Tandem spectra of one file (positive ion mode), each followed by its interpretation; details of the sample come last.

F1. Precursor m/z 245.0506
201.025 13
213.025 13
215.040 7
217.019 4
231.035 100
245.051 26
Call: Neutral losses: CH4O to 213.025. Formula candidates: C10H14ClN2OS+ 0.41; C9H14N2O2PS+ 0.25. Eluted at 1.9 min. CE 23.

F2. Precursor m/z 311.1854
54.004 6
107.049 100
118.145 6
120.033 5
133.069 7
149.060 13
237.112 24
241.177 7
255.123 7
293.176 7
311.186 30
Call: Ion formula probably C17H27O5+. This ion alone may not settle the call. (p = 0.82). Eluted at 1.9 min. CE 23.

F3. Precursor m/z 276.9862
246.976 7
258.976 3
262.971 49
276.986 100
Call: Likely inorganic or metal-containing ion. (p = 0.80). Eluted at 2.0 min. CE 23.

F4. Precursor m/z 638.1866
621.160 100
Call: Neutral losses: NH3 to 621.160. Formula candidates: C32H32NO13+ 0.68. Top candidate: [M+NH4]+ of C32H28O13. Eluted at 2.0 min. CE 23.

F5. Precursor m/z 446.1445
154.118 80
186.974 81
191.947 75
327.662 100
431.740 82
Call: Ion formula probably C22H24NO9+. This ion alone may not settle the call. Eluted at 2.0 min. CE 23.

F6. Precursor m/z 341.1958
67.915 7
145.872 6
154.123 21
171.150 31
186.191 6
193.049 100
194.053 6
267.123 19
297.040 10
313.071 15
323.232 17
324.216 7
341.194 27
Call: Ion formula probably C18H29O6+. This ion alone may not settle the call. Eluted at 2.0 min. CE 23.

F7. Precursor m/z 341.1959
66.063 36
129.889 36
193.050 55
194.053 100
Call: Ion formula probably C18H29O6+. This ion alone may not settle the call. Much of the strong signal is not assigned to this ion. Eluted at 2.0 min. CE 23.

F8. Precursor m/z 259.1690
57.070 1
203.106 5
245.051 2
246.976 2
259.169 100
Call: Neutral losses: C4H8 to 203.106. Ion formula probably C17H23O2+. (p = 0.61). Eluted at 2.0 min. CE 23.

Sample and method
Sample origin: Homo sapiens
Acquired on: Thermo Orbitrap Exploris 240
Preparation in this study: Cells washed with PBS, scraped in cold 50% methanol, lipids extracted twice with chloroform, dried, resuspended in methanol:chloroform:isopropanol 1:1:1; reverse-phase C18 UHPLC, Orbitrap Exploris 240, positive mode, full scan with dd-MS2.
Time: 24 hours post infection
Strain: HFF-hTERT fibroblasts
Material: cultured fibroblast cells
Treatment: HCMV infection (TB40/E-GFP)
Title: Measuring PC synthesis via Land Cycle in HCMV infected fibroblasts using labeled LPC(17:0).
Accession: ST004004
